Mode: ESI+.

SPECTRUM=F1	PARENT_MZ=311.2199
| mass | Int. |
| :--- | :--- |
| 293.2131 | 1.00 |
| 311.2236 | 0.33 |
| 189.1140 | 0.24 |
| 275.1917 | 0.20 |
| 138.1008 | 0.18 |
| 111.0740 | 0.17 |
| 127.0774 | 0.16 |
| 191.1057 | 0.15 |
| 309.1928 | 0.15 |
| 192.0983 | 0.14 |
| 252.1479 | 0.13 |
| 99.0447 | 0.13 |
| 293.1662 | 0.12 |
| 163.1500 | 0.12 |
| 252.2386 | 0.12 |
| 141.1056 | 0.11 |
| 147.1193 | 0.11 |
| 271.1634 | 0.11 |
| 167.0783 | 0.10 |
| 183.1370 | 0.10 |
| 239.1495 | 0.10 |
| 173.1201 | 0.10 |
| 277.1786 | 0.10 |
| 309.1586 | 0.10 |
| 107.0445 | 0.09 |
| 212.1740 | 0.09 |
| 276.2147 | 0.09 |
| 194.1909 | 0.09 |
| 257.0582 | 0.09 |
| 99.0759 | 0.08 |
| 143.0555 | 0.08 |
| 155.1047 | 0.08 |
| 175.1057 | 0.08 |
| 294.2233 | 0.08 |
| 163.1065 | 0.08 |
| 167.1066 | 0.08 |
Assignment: The ion is C18H31O4+. This scan alone may not settle the call. Observed at 267 s.

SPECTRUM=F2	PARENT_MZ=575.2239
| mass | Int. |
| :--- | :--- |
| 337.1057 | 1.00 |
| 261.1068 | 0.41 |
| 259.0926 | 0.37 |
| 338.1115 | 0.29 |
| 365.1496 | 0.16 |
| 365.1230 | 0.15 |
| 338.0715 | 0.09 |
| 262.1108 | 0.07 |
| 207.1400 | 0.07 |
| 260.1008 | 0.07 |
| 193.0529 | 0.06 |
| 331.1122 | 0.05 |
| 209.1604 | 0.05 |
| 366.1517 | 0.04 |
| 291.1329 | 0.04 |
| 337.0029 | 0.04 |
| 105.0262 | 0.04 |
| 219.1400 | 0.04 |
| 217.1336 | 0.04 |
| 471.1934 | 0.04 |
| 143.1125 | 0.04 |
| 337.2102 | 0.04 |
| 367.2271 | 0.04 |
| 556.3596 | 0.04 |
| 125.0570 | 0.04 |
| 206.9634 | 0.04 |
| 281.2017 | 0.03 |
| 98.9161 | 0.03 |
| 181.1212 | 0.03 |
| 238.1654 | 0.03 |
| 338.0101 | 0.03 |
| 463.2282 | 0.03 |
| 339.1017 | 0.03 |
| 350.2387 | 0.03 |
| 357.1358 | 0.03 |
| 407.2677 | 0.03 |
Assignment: C31H36NaO9+; most likely C31H36O9 as [M+Na]+. No structure assigned. This scan alone may not settle the call. Confidence 0.70. Observed at 257 s.
Peak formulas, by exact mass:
  365.1496 C24H22NaO2+
  331.1122 C16H20NaO6+
  291.1329 C18H20NaO2+
  259.0926 C13H16NaO4+
  219.1400 C14H19O2+
  207.1400 C13H19O2+

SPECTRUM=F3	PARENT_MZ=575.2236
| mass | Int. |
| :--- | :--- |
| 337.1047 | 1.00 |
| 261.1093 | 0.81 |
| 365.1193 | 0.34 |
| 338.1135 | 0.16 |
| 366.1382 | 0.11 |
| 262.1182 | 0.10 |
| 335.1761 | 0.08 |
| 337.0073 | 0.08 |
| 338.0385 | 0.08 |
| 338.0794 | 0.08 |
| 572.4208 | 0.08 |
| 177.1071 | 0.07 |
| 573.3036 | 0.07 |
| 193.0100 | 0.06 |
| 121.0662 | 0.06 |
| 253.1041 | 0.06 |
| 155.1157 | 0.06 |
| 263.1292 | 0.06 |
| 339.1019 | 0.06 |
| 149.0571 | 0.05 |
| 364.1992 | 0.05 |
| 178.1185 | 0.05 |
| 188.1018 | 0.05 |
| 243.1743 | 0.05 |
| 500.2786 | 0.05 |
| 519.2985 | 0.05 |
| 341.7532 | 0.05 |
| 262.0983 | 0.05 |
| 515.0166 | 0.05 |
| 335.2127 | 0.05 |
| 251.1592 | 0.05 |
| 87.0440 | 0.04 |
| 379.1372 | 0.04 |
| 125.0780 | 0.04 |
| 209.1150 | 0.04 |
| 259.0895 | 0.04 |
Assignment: C31H36NaO9+; most likely C31H36O9 as [M+Na]+. No structure assigned. This scan alone may not settle the call. Confidence 0.73. Observed at 264 s.
Peak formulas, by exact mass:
  263.1292 C15H19O4+
  261.1093 C13H18NaO4+
  251.1592 C13H24NaO3+
  209.1150 C10H18NaO3+
  193.0100 C7H6NaO5+
  149.0571 C7H10NaO2+
  121.0662 C8H9O+
  87.0440 C4H7O2+

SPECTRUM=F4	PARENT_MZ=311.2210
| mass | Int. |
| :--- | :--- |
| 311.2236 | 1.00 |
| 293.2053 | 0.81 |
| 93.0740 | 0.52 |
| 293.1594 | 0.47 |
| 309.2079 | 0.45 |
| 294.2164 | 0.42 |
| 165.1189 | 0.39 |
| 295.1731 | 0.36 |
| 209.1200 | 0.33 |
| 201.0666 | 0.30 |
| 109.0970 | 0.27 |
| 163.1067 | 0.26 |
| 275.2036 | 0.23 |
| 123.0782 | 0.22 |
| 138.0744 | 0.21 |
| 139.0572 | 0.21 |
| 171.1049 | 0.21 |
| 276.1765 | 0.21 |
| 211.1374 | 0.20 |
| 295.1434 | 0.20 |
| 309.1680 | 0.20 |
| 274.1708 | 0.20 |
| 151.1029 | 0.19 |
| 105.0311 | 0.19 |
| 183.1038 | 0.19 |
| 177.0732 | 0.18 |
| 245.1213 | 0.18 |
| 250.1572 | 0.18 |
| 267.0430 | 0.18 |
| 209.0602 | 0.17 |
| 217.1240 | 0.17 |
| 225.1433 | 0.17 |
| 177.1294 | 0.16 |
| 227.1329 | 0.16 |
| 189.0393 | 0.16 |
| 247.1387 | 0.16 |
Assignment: The ion is C18H31O4+. This scan alone may not settle the call. Much of the strong signal is not assigned to this ion. Observed at 265 s.

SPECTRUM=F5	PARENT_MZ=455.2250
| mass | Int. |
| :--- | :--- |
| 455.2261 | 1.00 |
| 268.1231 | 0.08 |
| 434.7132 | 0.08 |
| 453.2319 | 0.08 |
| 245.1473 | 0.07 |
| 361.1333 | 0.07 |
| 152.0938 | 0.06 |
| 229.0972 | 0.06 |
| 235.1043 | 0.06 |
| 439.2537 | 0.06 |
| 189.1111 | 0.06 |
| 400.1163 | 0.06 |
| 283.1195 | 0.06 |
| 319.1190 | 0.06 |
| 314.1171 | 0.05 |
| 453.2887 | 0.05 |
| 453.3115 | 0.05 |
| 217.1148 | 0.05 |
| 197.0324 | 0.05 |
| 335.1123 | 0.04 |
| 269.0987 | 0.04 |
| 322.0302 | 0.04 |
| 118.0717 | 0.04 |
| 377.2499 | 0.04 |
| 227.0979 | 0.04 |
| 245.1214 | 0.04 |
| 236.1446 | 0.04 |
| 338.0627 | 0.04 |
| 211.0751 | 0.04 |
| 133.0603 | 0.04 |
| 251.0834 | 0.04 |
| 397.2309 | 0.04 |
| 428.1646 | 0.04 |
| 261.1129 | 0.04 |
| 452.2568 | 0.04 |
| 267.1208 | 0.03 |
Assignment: Ion formula probably C21H36NaO9+. This ion alone may not settle the call. Observed at 258 s.

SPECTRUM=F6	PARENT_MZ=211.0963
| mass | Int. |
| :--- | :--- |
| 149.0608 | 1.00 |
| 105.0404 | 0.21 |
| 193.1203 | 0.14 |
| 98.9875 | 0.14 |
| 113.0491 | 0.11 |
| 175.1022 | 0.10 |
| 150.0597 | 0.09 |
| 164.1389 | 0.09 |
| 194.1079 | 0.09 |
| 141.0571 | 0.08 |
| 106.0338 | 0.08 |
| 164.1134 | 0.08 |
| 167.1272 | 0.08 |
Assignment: Ion formula probably C11H15O4+. Confidence 0.81. Observed at 265 s.
Structure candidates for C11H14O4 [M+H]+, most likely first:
  2-(2-Hydroxyethoxy)ethyl benzoate, O=C(OCCOCCO)c1ccccc1: 17%
  other: 83%
Peak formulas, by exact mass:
  149.0608 C9H9O2+

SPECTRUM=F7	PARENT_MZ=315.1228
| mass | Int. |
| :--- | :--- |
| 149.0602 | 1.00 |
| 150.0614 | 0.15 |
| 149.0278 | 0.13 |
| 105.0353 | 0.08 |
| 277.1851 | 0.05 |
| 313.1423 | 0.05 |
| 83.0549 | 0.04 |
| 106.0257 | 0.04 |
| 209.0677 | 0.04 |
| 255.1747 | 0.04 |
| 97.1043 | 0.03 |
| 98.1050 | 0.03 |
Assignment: C18H19O5+; most likely C18H18O5 as [M+H]+. No structure assigned. This scan alone may not settle the call. Confidence 0.76. Observed at 263 s.
Structure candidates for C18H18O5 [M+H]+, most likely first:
  Diethylene glycol dibenzoate, O=C(OCCOCCOC(=O)c1ccccc1)c1ccccc1: 10%
  other: 90%
Peak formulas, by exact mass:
  149.0602 C9H9O2+
  105.0353 C7H5O+

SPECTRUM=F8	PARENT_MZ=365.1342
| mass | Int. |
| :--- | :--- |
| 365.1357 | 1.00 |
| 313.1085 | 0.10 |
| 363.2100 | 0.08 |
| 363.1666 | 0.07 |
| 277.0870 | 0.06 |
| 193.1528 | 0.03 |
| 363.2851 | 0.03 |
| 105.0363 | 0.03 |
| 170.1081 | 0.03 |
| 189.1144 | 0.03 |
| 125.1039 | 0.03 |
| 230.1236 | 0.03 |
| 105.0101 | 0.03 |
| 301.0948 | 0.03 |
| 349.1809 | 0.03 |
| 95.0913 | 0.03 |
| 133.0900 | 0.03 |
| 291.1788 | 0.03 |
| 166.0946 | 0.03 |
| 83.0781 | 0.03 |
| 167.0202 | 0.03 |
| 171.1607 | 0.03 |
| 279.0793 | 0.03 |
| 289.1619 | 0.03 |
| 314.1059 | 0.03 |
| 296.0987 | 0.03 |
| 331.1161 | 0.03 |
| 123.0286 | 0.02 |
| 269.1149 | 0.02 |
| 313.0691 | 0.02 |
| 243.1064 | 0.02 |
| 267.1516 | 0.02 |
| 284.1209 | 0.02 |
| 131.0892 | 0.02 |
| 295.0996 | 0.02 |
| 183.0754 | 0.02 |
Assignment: Ion formula probably C20H22NaO5+. This ion alone may not settle the call. Observed at 266 s.

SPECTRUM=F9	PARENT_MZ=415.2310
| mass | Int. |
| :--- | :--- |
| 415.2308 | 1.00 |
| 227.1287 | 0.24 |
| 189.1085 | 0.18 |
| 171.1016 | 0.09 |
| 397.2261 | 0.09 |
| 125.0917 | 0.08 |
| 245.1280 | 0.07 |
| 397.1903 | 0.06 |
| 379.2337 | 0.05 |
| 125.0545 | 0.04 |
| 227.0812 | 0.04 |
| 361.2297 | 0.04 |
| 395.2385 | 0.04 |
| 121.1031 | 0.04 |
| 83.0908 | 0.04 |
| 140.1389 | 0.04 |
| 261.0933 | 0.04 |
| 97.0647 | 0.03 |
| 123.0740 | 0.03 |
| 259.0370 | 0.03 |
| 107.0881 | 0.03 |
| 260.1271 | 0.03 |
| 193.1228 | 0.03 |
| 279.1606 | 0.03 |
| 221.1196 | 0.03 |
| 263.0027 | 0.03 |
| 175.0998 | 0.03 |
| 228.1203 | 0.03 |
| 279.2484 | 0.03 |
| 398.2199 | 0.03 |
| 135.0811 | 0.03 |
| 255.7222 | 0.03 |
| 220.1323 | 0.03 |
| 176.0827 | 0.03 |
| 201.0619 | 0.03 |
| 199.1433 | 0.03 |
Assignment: Ion formula probably C21H35O8+. May be an in-source fragment. Observed at 260 s.

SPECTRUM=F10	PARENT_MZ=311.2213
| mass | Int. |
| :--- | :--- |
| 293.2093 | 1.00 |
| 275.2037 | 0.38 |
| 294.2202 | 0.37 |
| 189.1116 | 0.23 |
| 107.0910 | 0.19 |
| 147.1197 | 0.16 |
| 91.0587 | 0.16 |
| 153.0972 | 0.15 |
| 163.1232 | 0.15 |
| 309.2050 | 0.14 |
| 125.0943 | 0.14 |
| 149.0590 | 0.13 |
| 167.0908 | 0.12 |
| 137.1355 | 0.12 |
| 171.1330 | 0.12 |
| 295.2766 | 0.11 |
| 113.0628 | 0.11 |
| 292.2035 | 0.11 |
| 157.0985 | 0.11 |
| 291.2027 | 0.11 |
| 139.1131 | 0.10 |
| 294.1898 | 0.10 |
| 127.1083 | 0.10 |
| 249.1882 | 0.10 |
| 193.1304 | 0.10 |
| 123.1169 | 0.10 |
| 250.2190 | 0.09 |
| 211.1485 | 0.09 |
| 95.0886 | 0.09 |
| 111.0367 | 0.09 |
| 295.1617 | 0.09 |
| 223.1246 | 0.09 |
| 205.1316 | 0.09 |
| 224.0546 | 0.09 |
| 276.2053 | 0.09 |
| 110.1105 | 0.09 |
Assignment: Ion formula probably C18H31O4+. Confidence 0.84. Observed at 263 s.
Peak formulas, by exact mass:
  293.2093 C18H29O3+
  275.2037 C18H27O2+
  211.1485 C16H19+
  189.1116 C9H17O4+
  149.0590 C9H9O2+
  139.1131 C9H15O+
  123.1169 C9H15+

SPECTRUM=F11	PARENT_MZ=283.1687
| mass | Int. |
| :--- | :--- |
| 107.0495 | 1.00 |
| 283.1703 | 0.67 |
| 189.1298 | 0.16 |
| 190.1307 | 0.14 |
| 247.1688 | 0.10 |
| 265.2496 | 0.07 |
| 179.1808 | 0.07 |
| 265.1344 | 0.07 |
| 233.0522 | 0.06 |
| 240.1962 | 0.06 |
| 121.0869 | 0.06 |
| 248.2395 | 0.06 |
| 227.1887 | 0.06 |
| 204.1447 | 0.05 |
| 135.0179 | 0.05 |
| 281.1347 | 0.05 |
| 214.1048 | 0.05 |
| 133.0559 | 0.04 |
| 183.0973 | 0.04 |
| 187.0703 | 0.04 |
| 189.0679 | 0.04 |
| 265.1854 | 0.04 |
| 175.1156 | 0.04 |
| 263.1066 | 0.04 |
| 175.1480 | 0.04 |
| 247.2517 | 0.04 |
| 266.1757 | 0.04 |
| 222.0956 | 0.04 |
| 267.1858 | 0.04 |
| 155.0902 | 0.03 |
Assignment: The ion is C19H23O2+. This scan alone may not settle the call. Confidence 0.91. Observed at 262 s.
Peak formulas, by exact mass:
  283.1703 C19H23O2+ (precursor)
  175.1480 C13H19+
  107.0495 C7H7O+

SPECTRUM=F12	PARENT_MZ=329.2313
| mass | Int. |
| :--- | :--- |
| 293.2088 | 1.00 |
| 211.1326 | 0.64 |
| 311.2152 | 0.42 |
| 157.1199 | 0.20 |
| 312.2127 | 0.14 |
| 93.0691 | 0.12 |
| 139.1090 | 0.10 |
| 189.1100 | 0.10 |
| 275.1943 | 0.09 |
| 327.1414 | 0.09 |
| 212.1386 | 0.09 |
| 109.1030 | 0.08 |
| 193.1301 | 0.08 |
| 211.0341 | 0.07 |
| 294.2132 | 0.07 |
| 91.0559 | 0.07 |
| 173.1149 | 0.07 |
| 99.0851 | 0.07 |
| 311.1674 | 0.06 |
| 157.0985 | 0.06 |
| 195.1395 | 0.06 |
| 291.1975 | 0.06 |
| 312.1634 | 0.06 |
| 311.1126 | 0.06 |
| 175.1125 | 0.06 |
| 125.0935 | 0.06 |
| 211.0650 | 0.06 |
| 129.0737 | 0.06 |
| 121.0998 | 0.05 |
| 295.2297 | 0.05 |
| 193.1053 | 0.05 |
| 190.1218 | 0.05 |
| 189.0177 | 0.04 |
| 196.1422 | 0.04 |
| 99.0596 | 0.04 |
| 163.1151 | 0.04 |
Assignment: Ion formula probably C18H33O5+. This scan alone may not settle the call. Confidence 0.79. Observed at 264 s.
Peak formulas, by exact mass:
  293.2088 C18H29O3+
  211.1326 C12H19O3+
  195.1395 C12H19O2+
  193.1053 C8H17O5+
  175.1125 C12H15O+
  121.0998 C9H13+
  109.1030 C8H13+
  93.0691 C7H9+
  91.0559 C7H7+

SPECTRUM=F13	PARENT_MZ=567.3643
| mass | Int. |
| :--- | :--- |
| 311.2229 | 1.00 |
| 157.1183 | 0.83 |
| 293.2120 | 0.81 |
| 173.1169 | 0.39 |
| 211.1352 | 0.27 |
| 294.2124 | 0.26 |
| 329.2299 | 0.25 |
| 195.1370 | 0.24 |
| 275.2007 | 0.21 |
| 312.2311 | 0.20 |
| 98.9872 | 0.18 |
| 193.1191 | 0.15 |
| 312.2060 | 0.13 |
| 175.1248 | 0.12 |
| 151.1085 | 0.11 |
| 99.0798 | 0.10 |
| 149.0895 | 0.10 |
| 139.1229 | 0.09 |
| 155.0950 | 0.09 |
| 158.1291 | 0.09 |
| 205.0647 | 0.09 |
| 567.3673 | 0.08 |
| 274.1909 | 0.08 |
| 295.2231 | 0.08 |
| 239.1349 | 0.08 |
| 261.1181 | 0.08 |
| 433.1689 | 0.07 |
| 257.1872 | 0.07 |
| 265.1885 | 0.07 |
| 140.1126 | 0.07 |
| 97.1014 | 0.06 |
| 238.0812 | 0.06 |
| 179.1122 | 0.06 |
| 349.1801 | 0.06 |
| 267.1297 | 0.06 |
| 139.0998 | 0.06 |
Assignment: Small ions: 97.1014 C7H13+. Observed at 265 s.

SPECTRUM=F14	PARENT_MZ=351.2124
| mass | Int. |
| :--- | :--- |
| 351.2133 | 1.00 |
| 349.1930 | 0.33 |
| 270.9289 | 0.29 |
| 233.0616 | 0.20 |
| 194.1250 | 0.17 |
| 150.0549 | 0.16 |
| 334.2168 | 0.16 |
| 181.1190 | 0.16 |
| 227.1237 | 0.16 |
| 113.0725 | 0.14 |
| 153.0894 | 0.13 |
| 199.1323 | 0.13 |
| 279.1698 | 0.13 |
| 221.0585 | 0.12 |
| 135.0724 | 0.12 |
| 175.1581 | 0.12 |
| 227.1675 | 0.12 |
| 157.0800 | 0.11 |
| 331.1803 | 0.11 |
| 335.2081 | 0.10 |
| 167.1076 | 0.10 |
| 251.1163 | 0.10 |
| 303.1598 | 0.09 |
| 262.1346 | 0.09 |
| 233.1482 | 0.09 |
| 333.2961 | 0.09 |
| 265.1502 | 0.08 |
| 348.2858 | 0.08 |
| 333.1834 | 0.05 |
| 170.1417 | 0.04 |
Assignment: Ion formula probably C20H31O5+. This scan alone may not settle the call. Much of the strong signal is not assigned to this ion. Observed at 265 s.

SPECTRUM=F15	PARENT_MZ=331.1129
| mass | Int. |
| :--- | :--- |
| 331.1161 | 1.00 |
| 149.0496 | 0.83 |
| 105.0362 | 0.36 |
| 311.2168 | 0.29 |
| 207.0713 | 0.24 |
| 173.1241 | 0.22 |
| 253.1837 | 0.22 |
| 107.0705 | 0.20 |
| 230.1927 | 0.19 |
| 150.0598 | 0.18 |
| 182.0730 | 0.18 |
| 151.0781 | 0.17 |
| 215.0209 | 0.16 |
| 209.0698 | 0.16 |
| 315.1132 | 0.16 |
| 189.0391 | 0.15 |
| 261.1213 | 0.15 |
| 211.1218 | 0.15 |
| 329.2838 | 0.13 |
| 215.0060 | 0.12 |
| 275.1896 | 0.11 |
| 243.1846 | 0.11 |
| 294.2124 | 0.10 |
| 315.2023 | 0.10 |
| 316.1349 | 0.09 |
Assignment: Ion formula probably C18H19O6+. This scan alone may not settle the call. Much of the strong signal is not assigned to this ion. Observed at 258 s.

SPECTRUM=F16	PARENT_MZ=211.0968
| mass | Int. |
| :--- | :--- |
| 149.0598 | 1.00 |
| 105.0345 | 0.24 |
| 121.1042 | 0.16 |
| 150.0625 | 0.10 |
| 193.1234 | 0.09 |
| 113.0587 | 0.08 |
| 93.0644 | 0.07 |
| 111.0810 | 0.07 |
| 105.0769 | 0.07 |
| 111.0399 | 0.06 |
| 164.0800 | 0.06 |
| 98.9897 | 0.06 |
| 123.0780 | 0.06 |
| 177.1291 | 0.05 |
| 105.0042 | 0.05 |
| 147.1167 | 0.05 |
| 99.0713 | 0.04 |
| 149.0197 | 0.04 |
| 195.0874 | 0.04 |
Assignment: Tentatively 2-(2-Hydroxyethoxy)ethyl benzoate, O=C(OCCOCCO)c1ccccc1 (C11H14O4, [M+H]+). Likely class: Benzene and substituted derivatives. This scan alone may not settle the call. Confidence 0.51. Observed at 268 s.
Structure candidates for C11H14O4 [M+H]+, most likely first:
  2-(2-Hydroxyethoxy)ethyl benzoate, O=C(OCCOCCO)c1ccccc1: 51%
  other: 49%
Peak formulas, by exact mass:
  149.0598 C9H9O2+
  113.0587 C6H9O2+
  111.0810 C7H11O+
  105.0345 C7H5O+

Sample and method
Source: Homo sapiens
Mass spectrometer: maXis
Treatment: decomposition of donor body outdoors
Extract: 80% methanol
Clinical group: deceased
Method: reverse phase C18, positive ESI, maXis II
Material: skin swab
Dataset: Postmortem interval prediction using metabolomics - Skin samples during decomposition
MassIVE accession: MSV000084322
